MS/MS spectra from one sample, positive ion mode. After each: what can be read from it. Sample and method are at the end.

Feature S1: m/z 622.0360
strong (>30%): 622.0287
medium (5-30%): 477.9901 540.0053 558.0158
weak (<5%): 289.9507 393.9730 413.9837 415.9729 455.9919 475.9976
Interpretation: Reads as inorganic or metal-containing ion. Elutes at 6.3 min.

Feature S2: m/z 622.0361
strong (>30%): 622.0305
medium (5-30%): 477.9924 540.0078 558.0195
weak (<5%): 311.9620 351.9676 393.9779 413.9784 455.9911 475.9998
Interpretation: Reads as inorganic or metal-containing ion. Elutes at 6.9 min.

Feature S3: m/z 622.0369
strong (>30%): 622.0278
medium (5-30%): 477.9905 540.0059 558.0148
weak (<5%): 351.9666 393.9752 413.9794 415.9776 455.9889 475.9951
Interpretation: Reads as inorganic or metal-containing ion. Elutes at 7.6 min.

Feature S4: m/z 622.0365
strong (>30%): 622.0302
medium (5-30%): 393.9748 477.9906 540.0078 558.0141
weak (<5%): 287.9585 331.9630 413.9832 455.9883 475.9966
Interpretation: Reads as inorganic or metal-containing ion. Elutes at 8.3 min.

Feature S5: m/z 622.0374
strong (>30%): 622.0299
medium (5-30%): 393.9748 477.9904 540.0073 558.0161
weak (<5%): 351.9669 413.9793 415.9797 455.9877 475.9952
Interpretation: Reads as inorganic or metal-containing ion. Elutes at 8.8 min.

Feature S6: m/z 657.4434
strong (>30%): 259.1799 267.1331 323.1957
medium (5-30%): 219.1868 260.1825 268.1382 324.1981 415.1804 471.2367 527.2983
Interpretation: Best ion formula, uncertain: C39H61O8+. This scan alone may not settle the call. Some main peaks are unassigned, so the spectrum may be mixed. Elutes at 9.0 min.

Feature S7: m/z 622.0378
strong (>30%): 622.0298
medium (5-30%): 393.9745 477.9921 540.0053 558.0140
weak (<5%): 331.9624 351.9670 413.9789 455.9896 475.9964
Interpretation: Reads as inorganic or metal-containing ion. Elutes at 9.6 min.

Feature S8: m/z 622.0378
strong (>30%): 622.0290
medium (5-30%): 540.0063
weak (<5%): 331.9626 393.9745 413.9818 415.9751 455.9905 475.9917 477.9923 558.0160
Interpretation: Reads as inorganic or metal-containing ion. Elutes at 10.3 min.

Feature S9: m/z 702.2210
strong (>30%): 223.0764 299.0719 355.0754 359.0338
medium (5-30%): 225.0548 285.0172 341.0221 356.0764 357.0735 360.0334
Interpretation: Reads as siloxane background ion. This scan alone may not settle the call. Elutes at 10.8 min.

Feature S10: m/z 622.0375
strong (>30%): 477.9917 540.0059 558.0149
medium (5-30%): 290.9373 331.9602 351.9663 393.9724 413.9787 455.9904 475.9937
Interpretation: Reads as inorganic or metal-containing ion. Elutes at 10.8 min.

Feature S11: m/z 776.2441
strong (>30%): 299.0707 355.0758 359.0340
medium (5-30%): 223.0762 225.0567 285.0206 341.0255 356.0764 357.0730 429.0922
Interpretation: Reads as siloxane background ion. This scan alone may not settle the call. Elutes at 11.2 min.

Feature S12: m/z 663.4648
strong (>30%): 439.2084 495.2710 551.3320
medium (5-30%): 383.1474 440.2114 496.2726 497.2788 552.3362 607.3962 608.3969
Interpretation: Fragments: 551.3320 C34H48O4P+, 495.2710 C30H40O4P+, 439.2084 C26H32O4P+. Likely Tris(2,4-di-tert-butylphenyl)phosphate, CC(C)(C)c1ccc(OP(=O)(Oc2ccc(C(C)(C)C)cc2C(C)(C)C)Oc2ccc(C(C)(C)C)cc2C(C)(C)C)c(C(C)(C)C)c1 (C42H63O4P, [M+H]+). Elutes at 12.3 min.
Possible structures for C42H63O4P [M+H]+ (probability): Tris(2,4-di-tert-butylphenyl)phosphate, CC(C)(C)c1ccc(OP(=O)(Oc2ccc(C(C)(C)C)cc2C(C)(C)C)Oc2ccc(C(C)(C)C)cc2C(C)(C)C)c(C(C)(C)C)c1 (83%); not listed (17%)

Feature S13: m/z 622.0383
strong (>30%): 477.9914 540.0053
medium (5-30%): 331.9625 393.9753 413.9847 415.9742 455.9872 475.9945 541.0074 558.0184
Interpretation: Reads as inorganic or metal-containing ion. Elutes at 13.4 min.

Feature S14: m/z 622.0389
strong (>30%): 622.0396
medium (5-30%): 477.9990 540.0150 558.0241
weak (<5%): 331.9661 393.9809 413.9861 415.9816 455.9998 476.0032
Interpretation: Reads as inorganic or metal-containing ion. Elutes at 14.0 min.

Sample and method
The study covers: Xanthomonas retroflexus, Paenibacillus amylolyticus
Instrument: microTOF LC
Medium: 50% tryptic soy agar
Extract: pooled methanol, butanol and ethyl acetate
Time: 24 h
Title: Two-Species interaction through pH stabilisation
Keywords: Metabolomics, Bacteria
Repository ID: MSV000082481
